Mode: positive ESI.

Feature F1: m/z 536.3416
184.076	100	C12H10NO+
518.329	26	C26H49NO7P+
104.109	23
519.340	8
185.079	7
258.115	4	C15H16NO3+
Annotation: Ion formula probably C26H51NO8P+. A better scan would help confirm this. Eluted at 5.8 min.

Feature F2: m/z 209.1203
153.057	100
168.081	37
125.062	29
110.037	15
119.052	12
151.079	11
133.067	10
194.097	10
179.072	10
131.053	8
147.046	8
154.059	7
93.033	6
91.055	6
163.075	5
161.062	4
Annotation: Precursor loses C4H8 to 153.057. Fragments with one fitting formula: 125.062 C7H9O2+. Eluted at 5.8 min.

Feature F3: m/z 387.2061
173.083	100	C8H13O4+
155.073	66	C8H11O3+
387.208	20
111.045	19	C6H7O2+
259.158	12
241.147	10	C13H21O4+
101.061	7	C5H9O2+
174.086	6
156.074	5
Annotation: [M+H]+ of C19H30O8; best candidate, uncertain: CC1(C)COC(=O)CCCCC(=O)OCCOC(=O)CCCCC(=O)OC1. Class: Carboxylic acids and derivatives. Eluted at 6.1 min.
Ranked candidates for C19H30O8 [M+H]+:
- CC1(C)COC(=O)CCCCC(=O)OCCOC(=O)CCCCC(=O)OC1, p=0.67
- none of these, p=0.33

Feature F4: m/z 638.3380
335.263	100
336.268	28
459.192	27
286.995	15	C10H8O8P+
437.196	12	C19H34O9P+
220.036	9
460.193	5
304.083	5
423.370	4
141.022	4
188.093	4	C8H14NO4+
Annotation: Ion formula probably C29H53NO12P+. A better scan would help confirm this. Eluted at 6.3 min.

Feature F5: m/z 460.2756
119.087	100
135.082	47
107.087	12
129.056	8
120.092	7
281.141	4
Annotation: Fragments with one fitting formula: 107.087 C8H11+. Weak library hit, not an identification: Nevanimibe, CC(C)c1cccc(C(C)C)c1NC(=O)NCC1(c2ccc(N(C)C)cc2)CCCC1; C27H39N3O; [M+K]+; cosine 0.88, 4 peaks. Eluted at 6.3 min.

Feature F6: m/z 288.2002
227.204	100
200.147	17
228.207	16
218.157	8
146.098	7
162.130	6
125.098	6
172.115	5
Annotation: Ranked ion formulas (unconfirmed): C15H30NO2S+ (score 0.41, explains 70%). Eluted at 6.3 min.

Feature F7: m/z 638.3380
335.262	100
554.295	46
188.094	32	C8H14NO4+
336.267	28
555.297	18
536.289	15
122.062	11	C7H8NO+
294.078	11
140.072	10	C7H10NO2+
220.039	10
206.104	9	C8H16NO5+
152.073	7	C8H10NO2+
584.302	7	C29H47NO9P+
602.315	6	C29H49NO10P+
537.288	5
170.084	5	C8H12NO3+
276.070	4
Annotation: [M+H]+ of C29H52NO12P; a weak lead is Hexosyl LPE 18:3, CCC=CCC=CCC=CCCCCCCCC(=O)OC(CO)COP(=O)(O)OCCNC1OC(CO)C(O)C(O)C1O or something close to it. Class: Glycerophospholipids. A better scan would help confirm this. Eluted at 6.4 min.
Ranked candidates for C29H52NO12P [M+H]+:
- Hexosyl LPE 18:3, CCC=CCC=CCC=CCCCCCCCC(=O)OC(CO)COP(=O)(O)OCCNC1OC(CO)C(O)C(O)C1O, p=0.17
- CCC=CCC=CCC=CCCCCCCCC(=O)OCC(O)COP(=O)(O)OCCNCC1(O)OCC(O)C(O)C1O (in silico), p=0.06
- CCC=CCC=CCC=CCCCCCCCC(=O)OC(CO)COP(=O)(O)OCCNCC1(O)OCC(O)C(O)C1O (in silico), p=0.04
- none of these, p=0.73

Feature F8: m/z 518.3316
184.076	100
104.109	21	C5H14NO+
518.331	18	C26H49NO7P+ precursor
125.002	8	C2H6O4P+
185.079	6
86.098	4	C5H12N+
Annotation: C26H49NO7P+; most likely C26H48NO7P as [M+H]+. No structure assigned. Eluted at 6.5 min.

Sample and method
Source given for the study: food metagenome
MS platform: maXis
Extract: ethanol
Method: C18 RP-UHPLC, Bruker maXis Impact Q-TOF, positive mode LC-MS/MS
Material: food and beverage
Project: Global Foodomics dataset 3500
Keywords: food
